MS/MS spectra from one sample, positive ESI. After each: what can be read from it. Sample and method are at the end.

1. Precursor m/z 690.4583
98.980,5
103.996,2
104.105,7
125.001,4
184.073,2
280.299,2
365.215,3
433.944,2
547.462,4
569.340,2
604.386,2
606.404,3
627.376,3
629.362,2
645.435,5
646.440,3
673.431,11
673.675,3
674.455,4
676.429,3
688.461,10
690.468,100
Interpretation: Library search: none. Formula: undetermined. Losses from the precursor: NH3 to 673.431. Eluted at 686 s.

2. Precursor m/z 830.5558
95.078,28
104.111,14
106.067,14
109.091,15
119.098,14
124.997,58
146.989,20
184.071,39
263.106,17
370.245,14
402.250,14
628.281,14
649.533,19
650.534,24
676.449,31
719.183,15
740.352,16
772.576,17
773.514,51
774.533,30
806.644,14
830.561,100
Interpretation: Best ion formula, uncertain: C46H82NNaO8P+. Another ion of the same compound would help confirm this. Eluted at 688 s.

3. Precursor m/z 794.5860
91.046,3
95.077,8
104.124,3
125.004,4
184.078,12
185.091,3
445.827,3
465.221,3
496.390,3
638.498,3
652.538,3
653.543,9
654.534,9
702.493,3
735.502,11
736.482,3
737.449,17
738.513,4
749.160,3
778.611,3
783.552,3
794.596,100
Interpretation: Best ion formula, uncertain: C42H85NO10P+. Eluted at 693 s.

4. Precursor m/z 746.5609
91.047,5
98.979,4
114.883,4
184.072,19 = C5H15NO4P+
308.287,6
460.296,4
464.313,5 = C23H47NO6P+
547.338,13 = C28H52O8P+
548.548,4
575.801,4
602.507,5
603.532,100 = C39H71O4+
604.533,45
605.542,29
606.553,11 = C35H77NO4P+
607.547,4
690.460,4
691.461,5
743.548,18
744.574,56
744.823,4
746.568,100 = precursor
Interpretation: Best ion formula, uncertain: C41H81NO8P+. Class: Glycerophospholipids. Eluted at 697 s.

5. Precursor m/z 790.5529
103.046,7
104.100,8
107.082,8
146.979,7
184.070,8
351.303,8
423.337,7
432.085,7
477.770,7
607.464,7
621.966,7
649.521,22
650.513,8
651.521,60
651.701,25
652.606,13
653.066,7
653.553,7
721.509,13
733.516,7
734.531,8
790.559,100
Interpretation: Best ion formula, uncertain: C42H81NO10P+. Eluted at 698 s.

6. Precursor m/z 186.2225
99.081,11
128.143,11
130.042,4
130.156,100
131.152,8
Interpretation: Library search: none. Formula: undetermined. By mass alone: 128.143 C8H18N+. Eluted at 703 s.

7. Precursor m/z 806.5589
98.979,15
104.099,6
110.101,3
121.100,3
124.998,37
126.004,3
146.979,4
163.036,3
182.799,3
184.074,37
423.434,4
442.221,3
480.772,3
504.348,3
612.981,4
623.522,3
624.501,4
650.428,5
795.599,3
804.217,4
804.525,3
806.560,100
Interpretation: Likely the lipid PC 38:6 (C46H80NO8P, [M+H]+). Eluted at 706 s.

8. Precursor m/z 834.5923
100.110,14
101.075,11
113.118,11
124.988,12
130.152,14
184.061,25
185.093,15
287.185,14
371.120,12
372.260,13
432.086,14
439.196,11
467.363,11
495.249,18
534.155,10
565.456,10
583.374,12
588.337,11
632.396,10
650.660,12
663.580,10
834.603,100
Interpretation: Best ion formula, uncertain: C48H85NO8P+. This scan alone may not settle the call. Eluted at 712 s.

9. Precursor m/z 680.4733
327.077,21
383.142,38 = C22H24O4P+
384.140,11
439.198,45 = C26H32O4P+
440.204,16
441.198,3
495.268,30
496.274,10
551.326,5 = C34H48O4P+
607.390,25 = C38H56O4P+ (loss of C4H11N)
608.389,9
661.433,4
663.452,100 = C42H64O4P+ (loss of NH3)
664.456,50
665.458,11
Interpretation: Likely Tris(2,4-di-tert-butylphenyl)phosphate, CC(C)(C)c1ccc(OP(=O)(Oc2ccc(C(C)(C)C)cc2C(C)(C)C)Oc2ccc(C(C)(C)C)cc2C(C)(C)C)c(C(C)(C)C)c1 (C42H63O4P, [M+NH4]+). Class: Organic phosphoric acids and derivatives. Eluted at 718 s.
Candidates for C42H63O4P [M+NH4]+, with the chance of each: Tris(2,4-di-tert-butylphenyl)phosphate, CC(C)(C)c1ccc(OP(=O)(Oc2ccc(C(C)(C)C)cc2C(C)(C)C)Oc2ccc(C(C)(C)C)cc2C(C)(C)C)c(C(C)(C)C)c1 (81%) | something else (19%)

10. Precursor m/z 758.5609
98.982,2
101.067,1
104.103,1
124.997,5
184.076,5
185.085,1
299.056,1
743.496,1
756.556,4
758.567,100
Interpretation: Best ion formula, uncertain: C42H81NO8P+. This scan alone may not settle the call. Eluted at 720 s.

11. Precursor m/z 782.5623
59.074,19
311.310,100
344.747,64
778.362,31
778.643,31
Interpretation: Best ion formula, uncertain: C44H81NO8P+. Eluted at 724 s.

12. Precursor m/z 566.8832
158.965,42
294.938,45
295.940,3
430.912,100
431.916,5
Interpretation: Likely inorganic or metal-containing ion. Eluted at 785 s.

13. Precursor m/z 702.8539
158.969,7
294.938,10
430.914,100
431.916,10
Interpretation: Probably not a sample metabolite as such: salt cluster ion, C10H10O20Na11+. Eluted at 788 s.

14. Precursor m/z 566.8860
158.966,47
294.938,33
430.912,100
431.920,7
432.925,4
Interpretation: Likely inorganic or metal-containing ion. Eluted at 828 s.

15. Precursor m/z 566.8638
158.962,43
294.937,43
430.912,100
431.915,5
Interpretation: Likely inorganic or metal-containing ion. Eluted at 852 s.

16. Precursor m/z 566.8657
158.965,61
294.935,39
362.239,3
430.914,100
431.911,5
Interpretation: Likely inorganic or metal-containing ion. Eluted at 885 s.

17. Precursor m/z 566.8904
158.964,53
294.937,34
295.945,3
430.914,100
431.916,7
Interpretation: Likely inorganic or metal-containing ion. Eluted at 893 s.

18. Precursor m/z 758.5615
98.978,1
104.106,3 = C5H14NO+
124.999,8 = C2H6O4P+
184.076,6 = C12H10NO+
185.082,1
352.899,1
412.964,1
496.337,1 = C24H51NO7P+
756.560,3
756.966,1
758.567,100 = precursor
Interpretation: Likely the lipid PC 34:2 (C42H80NO8P, [M+H]+). Eluted at 906 s.

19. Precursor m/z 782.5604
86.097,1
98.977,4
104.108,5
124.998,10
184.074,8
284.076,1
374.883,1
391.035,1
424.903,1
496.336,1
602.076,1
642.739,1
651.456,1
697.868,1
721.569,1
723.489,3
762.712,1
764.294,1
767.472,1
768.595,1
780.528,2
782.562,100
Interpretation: Ion C44H81NO8P+, likely [M+H]+ of C44H80NO8P; structure open. Eluted at 906 s.

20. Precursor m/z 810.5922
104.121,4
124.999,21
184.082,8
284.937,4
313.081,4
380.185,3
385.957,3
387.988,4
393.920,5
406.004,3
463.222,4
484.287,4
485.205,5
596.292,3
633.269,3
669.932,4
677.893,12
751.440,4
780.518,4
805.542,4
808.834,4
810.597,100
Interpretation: Tentatively the lipid PC 38:4 (C46H84NO8P, [M+H]+). Eluted at 907 s.

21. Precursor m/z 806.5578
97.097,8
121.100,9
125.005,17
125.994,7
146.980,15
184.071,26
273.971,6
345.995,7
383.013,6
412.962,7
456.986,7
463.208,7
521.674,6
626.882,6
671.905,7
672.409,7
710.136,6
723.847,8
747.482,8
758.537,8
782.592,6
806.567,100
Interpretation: Best ion formula, uncertain: C46H81NO8P+. This scan alone may not settle the call. Eluted at 907 s.

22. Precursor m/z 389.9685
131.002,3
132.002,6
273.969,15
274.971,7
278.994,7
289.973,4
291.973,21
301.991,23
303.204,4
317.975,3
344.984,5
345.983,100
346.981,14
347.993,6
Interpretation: Likely inorganic or metal-containing ion. This scan alone may not settle the call. Eluted at 909 s.

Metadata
Source: Homo sapiens
Mass spectrometer: micrOTOF-Q II
Study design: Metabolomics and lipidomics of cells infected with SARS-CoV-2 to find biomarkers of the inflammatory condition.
Run details: method: HPLC-MS, micrOTOF-Q II
Dataset: Study on the metabolomics and lipidomics approach of cells infected by SARS-CoV-2 virus (Brazil)
